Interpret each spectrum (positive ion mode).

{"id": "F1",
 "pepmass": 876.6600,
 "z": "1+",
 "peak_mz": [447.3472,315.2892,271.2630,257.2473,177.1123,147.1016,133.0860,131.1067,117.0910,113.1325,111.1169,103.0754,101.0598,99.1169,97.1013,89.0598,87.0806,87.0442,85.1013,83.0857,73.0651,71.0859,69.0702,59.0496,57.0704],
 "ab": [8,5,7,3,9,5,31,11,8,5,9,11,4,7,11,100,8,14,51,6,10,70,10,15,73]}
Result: Tentatively CCCCCCCCCCCCCCCCOCCOCCOCCOCCOCCOCCOCCOCCOCCOCCOCCOCCOCCOCCO or a related isomer (C44H90O15, [M+NH4]+). Class: Organooxygen compounds. (p = 0.51). Elutes at 5.7 min.
Assigned peaks: 57.0704 = C4H9+; 59.0496 = C3H7O+; 69.0702 = C5H9+; 71.0859 = C5H11+; 73.0651 = C4H9O+; 83.0857 = C6H11+; 85.1013 = C6H13+; 87.0442 = C4H7O2+; 87.0806 = C5H11O+; 89.0598 = C4H9O2+; 97.1013 = C7H13+; 99.1169 = C7H15+; 101.0598 = C5H9O2+; 103.0754 = C5H11O2+; 111.1169 = C8H15+; 113.1325 = C8H17+; 117.0910 = C6H13O2+; 131.1067 = C7H15O2+; 133.0860 = C6H13O3+; 147.1016 = C7H15O3+; 177.1123 = C8H17O4+; 271.2630 = C17H35O2+; 315.2892 = C19H39O3+; 447.3472 = C28H47O4+

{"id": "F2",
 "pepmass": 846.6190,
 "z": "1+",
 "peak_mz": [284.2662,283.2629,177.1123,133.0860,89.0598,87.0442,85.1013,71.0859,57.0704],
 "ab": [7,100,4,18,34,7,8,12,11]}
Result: Tentatively CCCCCCCCCCCCCCCC(=O)OCCOCCOCCOCCOCCOCCOCCOCCOCCOCCOCCOCCOCCO or a related isomer (C42H84O15, [M+NH4]+). This scan alone may not settle the call. (p = 0.66). Elutes at 5.7 min.
Possible structures for C42H84O15 [M+NH4]+ (probability): CCCCCCCCCCCCCCCC(=O)OCCOCCOCCOCCOCCOCCOCCOCCOCCOCCOCCOCCOCCO 0.66; not listed 0.34
Assigned peaks: 57.0704 = C4H9+; 71.0859 = C5H11+; 85.1013 = C6H13+; 87.0442 = C4H7O2+; 89.0598 = C4H9O2+; 133.0860 = C6H13O3+; 177.1123 = C8H17O4+; 283.2629 = C18H35O2+

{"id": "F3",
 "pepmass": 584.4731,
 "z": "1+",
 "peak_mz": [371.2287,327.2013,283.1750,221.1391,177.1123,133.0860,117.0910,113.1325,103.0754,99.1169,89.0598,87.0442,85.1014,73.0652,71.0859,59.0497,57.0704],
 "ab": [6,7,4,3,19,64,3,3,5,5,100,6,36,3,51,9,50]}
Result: Tentatively CCCCCCCCCCCCCCOCCOCCOCCOCCOCCOCCOCCOCCO or a related isomer (C30H62O9, [M+NH4]+). Class: Organooxygen compounds. (p = 0.50). Elutes at 5.7 min.
Possible structures for C30H62O9 [M+NH4]+ (probability): CCCCCCCCCCCCCCOCCOCCOCCOCCOCCOCCOCCOCCO 0.50; not listed 0.50
Assigned peaks: 57.0704 = C4H9+; 59.0497 = C3H7O+; 71.0859 = C5H11+; 85.1014 = C6H13+; 87.0442 = C4H7O2+; 89.0598 = C4H9O2+; 99.1169 = C7H15+; 103.0754 = C5H11O2+; 133.0860 = C6H13O3+; 177.1123 = C8H17O4+; 327.2013 = C14H31O8+; 371.2287 = C16H35O9+

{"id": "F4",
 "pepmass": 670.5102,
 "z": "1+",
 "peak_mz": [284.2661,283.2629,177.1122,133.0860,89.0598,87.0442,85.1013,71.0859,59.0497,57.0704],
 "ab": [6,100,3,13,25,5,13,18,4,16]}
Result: [M+NH4]+ of C34H68O11; probably CCCCCCCCCCCCCCCC(=O)OCCOCCOCCOCCOCCOCCOCCOCCOCCO or a near isomer. Class: Fatty Acyls. (p = 0.74). Elutes at 5.8 min.
Possible structures for C34H68O11 [M+NH4]+ (probability): CCCCCCCCCCCCCCCC(=O)OCCOCCOCCOCCOCCOCCOCCOCCOCCO 0.74; not listed 0.26
Assigned peaks: 57.0704 = C4H9+; 71.0859 = C5H11+; 85.1013 = C6H13+; 87.0442 = C4H7O2+; 89.0598 = C4H9O2+; 133.0860 = C6H13O3+; 283.2629 = C18H35O2+

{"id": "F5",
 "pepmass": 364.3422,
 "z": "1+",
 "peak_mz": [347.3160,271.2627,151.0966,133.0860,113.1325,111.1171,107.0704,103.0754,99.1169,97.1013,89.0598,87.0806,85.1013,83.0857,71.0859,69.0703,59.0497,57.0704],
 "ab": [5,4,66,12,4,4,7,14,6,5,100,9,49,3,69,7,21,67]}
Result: Tentatively 2-[2-(2-tetradecoxyethoxy)ethoxy]ethanol, CCCCCCCCCCCCCCOCCOCCOCCO or a related isomer (C20H42O4, [M+NH4]+). Class: Organooxygen compounds. (p = 0.62). Elutes at 5.7 min.
Possible structures for C20H42O4 [M+NH4]+ (probability): 2-[2-(2-tetradecoxyethoxy)ethoxy]ethanol, CCCCCCCCCCCCCCOCCOCCOCCO 0.62; not listed 0.38
Assigned peaks: 57.0704 = C4H9+; 59.0497 = C3H7O+; 69.0703 = C5H9+; 71.0859 = C5H11+; 85.1013 = C6H13+; 87.0806 = C5H11O+; 97.1013 = C7H13+; 99.1169 = C7H15+; 103.0754 = C5H11O2+; 107.0704 = C4H11O3+; 151.0966 = C6H15O4+; 347.3160 = C20H43O4+

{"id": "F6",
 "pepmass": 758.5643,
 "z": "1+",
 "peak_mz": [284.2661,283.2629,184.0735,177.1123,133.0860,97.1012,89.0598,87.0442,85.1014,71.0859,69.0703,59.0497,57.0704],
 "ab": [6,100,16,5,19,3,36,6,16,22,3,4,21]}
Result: Tentatively CCCCCCCCCCCCCCCC(=O)OCCOCCOCCOCCOCCOCCOCCOCCOCCOCCOCCO or a related isomer (C38H76O13, [M+NH4]+). (p = 0.68). Elutes at 5.8 min.
Possible structures for C38H76O13 [M+NH4]+ (probability): CCCCCCCCCCCCCCCC(=O)OCCOCCOCCOCCOCCOCCOCCOCCOCCOCCOCCO 0.68; not listed 0.32
Assigned peaks: 57.0704 = C4H9+; 59.0497 = C3H7O+; 71.0859 = C5H11+; 85.1014 = C6H13+; 87.0442 = C4H7O2+; 89.0598 = C4H9O2+; 133.0860 = C6H13O3+; 177.1123 = C8H17O4+; 184.0735 = C9H12O4+•; 283.2629 = C18H35O2+

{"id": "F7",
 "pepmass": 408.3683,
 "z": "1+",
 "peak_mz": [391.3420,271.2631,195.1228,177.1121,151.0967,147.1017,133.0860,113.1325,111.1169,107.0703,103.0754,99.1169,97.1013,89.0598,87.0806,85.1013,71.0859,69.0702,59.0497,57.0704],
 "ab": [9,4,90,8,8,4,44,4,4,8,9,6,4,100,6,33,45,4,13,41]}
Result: Tentatively 2-[2-[2-(2-tetradecoxyethoxy)ethoxy]ethoxy]ethanol, CCCCCCCCCCCCCCOCCOCCOCCOCCO or a related isomer (C22H46O5, [M+NH4]+). Class: Organooxygen compounds. (p = 0.68). Elutes at 5.7 min.
Possible structures for C22H46O5 [M+NH4]+ (probability): 2-[2-[2-(2-tetradecoxyethoxy)ethoxy]ethoxy]ethanol, CCCCCCCCCCCCCCOCCOCCOCCOCCO 0.68; not listed 0.32
Assigned peaks: 57.0704 = C4H9+; 59.0497 = C3H7O+; 69.0702 = C5H9+; 71.0859 = C5H11+; 85.1013 = C6H13+; 87.0806 = C5H11O+; 99.1169 = C7H15+; 103.0754 = C5H11O2+; 107.0703 = C4H11O3+; 147.1017 = C7H15O3+; 151.0967 = C6H15O4+; 195.1228 = C8H19O5+; 391.3420 = C22H47O5+

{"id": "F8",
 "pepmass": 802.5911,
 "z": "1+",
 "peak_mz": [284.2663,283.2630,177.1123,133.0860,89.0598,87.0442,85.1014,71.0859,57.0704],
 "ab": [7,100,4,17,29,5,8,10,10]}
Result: [M+NH4]+ of C40H80O14; probably CCCCCCCCCCCCCCCC(=O)OCCOCCOCCOCCOCCOCCOCCOCCOCCOCCOCCOCCO or a near isomer. Class: Fatty Acyls. (p = 0.71). Elutes at 5.7 min.
Possible structures for C40H80O14 [M+NH4]+ (probability): CCCCCCCCCCCCCCCC(=O)OCCOCCOCCOCCOCCOCCOCCOCCOCCOCCOCCOCCO 0.71; not listed 0.29
Assigned peaks: 57.0704 = C4H9+; 71.0859 = C5H11+; 85.1014 = C6H13+; 87.0442 = C4H7O2+; 89.0598 = C4H9O2+; 133.0860 = C6H13O3+; 177.1123 = C8H17O4+; 283.2630 = C18H35O2+

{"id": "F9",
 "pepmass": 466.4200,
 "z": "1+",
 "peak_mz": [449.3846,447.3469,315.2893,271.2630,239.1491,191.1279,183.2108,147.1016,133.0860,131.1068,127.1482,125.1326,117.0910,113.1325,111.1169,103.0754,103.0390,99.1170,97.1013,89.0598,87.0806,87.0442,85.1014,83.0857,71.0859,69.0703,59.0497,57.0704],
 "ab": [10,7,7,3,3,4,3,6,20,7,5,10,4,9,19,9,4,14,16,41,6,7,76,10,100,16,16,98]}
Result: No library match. No confident formula. Low-mass fragments fit 147.1016 C7H15O3+, 133.0860 C6H13O3+, 131.1068 C7H15O2+, 125.1326 C9H17+, 113.1325 C8H17+, 111.1169 C8H15+, 103.0754 C5H11O2+, 99.1170 C7H15+, 97.1013 C7H13+, 89.0598 C4H9O2+, 87.0806 C5H11O+, 87.0442 C4H7O2+, 85.1014 C6H13+, 83.0857 C6H11+, 71.0859 C5H11+, 69.0703 C5H9+, 59.0497 C3H7O+, 57.0704 C4H9+. Commonly read as 133.0860 (polyethylene glycol unit), 89.0598 (polyethylene glycol unit), though other structures fit. Elutes at 5.7 min.

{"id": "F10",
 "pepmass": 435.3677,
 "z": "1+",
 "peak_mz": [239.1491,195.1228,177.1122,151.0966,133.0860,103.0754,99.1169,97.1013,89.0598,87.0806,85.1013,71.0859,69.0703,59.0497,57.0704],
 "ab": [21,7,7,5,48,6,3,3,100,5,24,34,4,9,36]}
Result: Tentatively CCCCCCCCCCCCCCOCCOCCOCCOCCOCCO or a related isomer (C24H50O6, [M+H]+). Class: Organooxygen compounds. (p = 0.54). Elutes at 5.7 min.
Possible structures for C24H50O6 [M+H]+ (probability): CCCCCCCCCCCCCCOCCOCCOCCOCCOCCO 0.54; not listed 0.46
Assigned peaks: 57.0704 = C4H9+; 59.0497 = C3H7O+; 71.0859 = C5H11+; 85.1013 = C6H13+; 87.0806 = C5H11O+; 103.0754 = C5H11O2+; 151.0966 = C6H15O4+; 195.1228 = C8H19O5+; 239.1491 = C10H23O6+

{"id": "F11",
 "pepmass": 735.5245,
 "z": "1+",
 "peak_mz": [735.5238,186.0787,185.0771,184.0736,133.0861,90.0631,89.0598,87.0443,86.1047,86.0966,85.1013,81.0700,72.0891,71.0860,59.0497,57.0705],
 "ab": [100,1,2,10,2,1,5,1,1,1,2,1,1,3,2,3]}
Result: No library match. No confident formula. Low-mass fragments fit 133.0861 C6H13O3+, 89.0598 C4H9O2+, 87.0443 C4H7O2+, 86.0966 C5H12N+, 85.1013 C6H13+, 81.0700 C6H9+, 71.0860 C5H11+, 59.0497 C3H7O+, 57.0705 C4H9+. Commonly read as 133.0861 (polyethylene glycol unit), 89.0598 (polyethylene glycol unit), though other structures fit. Elutes at 5.7 min.

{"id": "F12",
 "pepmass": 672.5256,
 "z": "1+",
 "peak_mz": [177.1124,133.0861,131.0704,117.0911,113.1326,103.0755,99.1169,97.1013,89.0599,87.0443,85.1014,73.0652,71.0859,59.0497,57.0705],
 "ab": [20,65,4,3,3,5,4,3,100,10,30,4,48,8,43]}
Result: Tentatively CCCCCCCCCCCCCCOCCOCCOCCOCCOCCOCCOCCOCCOCCOCCO or a related isomer (C34H70O11, [M+NH4]+). Class: Organooxygen compounds. (p = 0.59). Elutes at 5.7 min.
Possible structures for C34H70O11 [M+NH4]+ (probability): CCCCCCCCCCCCCCOCCOCCOCCOCCOCCOCCOCCOCCOCCOCCO 0.59; not listed 0.41
Assigned peaks: 57.0705 = C4H9+; 59.0497 = C3H7O+; 71.0859 = C5H11+; 85.1014 = C6H13+; 87.0443 = C4H7O2+; 89.0599 = C4H9O2+; 103.0755 = C5H11O2+; 131.0704 = C6H11O3+; 133.0861 = C6H13O3+; 177.1124 = C8H17O4+

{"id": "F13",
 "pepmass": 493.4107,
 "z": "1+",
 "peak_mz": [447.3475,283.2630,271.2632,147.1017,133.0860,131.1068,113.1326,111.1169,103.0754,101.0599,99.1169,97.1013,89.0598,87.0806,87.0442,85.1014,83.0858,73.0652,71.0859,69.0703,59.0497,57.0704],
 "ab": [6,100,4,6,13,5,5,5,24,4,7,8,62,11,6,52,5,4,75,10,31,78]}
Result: Best ion formula, uncertain: C27H57O7+. Another ion of the same compound would help confirm this. (p = 0.90). Elutes at 5.8 min.
Assigned peaks: 57.0704 = C4H9+; 59.0497 = C3H7O+; 69.0703 = C5H9+; 71.0859 = C5H11+; 83.0858 = C6H11+; 85.1014 = C6H13+; 87.0442 = C4H7O2+; 87.0806 = C5H11O+; 97.1013 = C7H13+; 99.1169 = C7H15+; 103.0754 = C5H11O2+; 111.1169 = C8H15+; 113.1326 = C8H17+; 131.1068 = C7H15O2+; 147.1017 = C7H15O3+; 271.2632 = C17H35O2+

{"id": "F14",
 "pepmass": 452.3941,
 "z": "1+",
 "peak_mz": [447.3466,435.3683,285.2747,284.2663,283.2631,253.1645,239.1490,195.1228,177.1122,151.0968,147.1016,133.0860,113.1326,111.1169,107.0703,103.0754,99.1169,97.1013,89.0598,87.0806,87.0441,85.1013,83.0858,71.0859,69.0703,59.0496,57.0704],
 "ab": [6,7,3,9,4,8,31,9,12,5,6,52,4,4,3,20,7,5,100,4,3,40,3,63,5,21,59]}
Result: Tentatively CCCCCCCCCCCCCCOCCOCCOCCOCCOCCO or a related isomer (C24H50O6, [M+NH4]+). Class: Organooxygen compounds. (p = 0.53). Elutes at 5.8 min.
Possible structures for C24H50O6 [M+NH4]+ (probability): CCCCCCCCCCCCCCOCCOCCOCCOCCOCCO 0.53; not listed 0.47
Assigned peaks: 57.0704 = C4H9+; 59.0496 = C3H7O+; 69.0703 = C5H9+; 71.0859 = C5H11+; 85.1013 = C6H13+; 87.0806 = C5H11O+; 97.1013 = C7H13+; 99.1169 = C7H15+; 103.0754 = C5H11O2+; 147.1016 = C7H15O3+; 151.0968 = C6H15O4+; 195.1228 = C8H19O5+; 239.1490 = C10H23O6+; 253.1645 = C11H25O6+; 435.3683 = C24H51O6+

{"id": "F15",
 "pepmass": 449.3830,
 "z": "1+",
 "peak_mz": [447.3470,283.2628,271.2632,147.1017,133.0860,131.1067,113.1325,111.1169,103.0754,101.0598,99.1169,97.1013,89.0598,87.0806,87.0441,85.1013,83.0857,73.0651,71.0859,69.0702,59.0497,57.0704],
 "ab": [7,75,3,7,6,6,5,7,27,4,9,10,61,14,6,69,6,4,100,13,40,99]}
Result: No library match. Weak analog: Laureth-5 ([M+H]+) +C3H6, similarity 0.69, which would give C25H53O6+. Candidate ion formulas, none certain: C25H53O6+ 0.43. Low-mass fragments fit 147.1017 C7H15O3+, 133.0860 C6H13O3+, 131.1067 C7H15O2+, 113.1325 C8H17+, 111.1169 C8H15+, 103.0754 C5H11O2+, 99.1169 C7H15+, 97.1013 C7H13+, 89.0598 C4H9O2+, 87.0806 C5H11O+, 87.0441 C4H7O2+, 85.1013 C6H13+, 83.0857 C6H11+, 71.0859 C5H11+, 69.0702 C5H9+, 59.0497 C3H7O+, 57.0704 C4H9+. Commonly read as 89.0598 (polyethylene glycol unit), though other structures fit. Elutes at 5.8 min.

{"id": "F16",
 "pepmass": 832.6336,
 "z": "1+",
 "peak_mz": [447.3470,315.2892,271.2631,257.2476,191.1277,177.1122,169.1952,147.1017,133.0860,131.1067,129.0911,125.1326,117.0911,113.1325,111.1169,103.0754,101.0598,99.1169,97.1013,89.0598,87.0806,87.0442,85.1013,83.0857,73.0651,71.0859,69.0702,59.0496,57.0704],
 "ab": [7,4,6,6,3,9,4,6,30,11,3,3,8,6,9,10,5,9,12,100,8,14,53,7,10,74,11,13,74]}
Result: Tentatively CCCCCCCCCCCCCCCCOCCOCCOCCOCCOCCOCCOCCOCCOCCOCCOCCOCCOCCO or a related isomer (C42H86O14, [M+NH4]+). Class: Organooxygen compounds. (p = 0.51). Elutes at 5.7 min.
Assigned peaks: 57.0704 = C4H9+; 59.0496 = C3H7O+; 69.0702 = C5H9+; 71.0859 = C5H11+; 73.0651 = C4H9O+; 83.0857 = C6H11+; 85.1013 = C6H13+; 87.0442 = C4H7O2+; 87.0806 = C5H11O+; 89.0598 = C4H9O2+; 97.1013 = C7H13+; 99.1169 = C7H15+; 101.0598 = C5H9O2+; 103.0754 = C5H11O2+; 111.1169 = C8H15+; 113.1325 = C8H17+; 117.0911 = C6H13O2+; 131.1067 = C7H15O2+; 133.0860 = C6H13O3+; 147.1017 = C7H15O3+; 177.1122 = C8H17O4+; 257.2476 = C16H33O2+; 271.2631 = C17H35O2+; 315.2892 = C19H39O3+; 447.3470 = C28H47O4+

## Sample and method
Sample origin: Homo sapiens
Instrument: Q Exactive
Method: C18 positive ESI, Q Exactive
Extract: ethanol-water (9:1)
Clinical group: healthy
Material: vagina
Dataset: Amerindians UrbanizationGradient
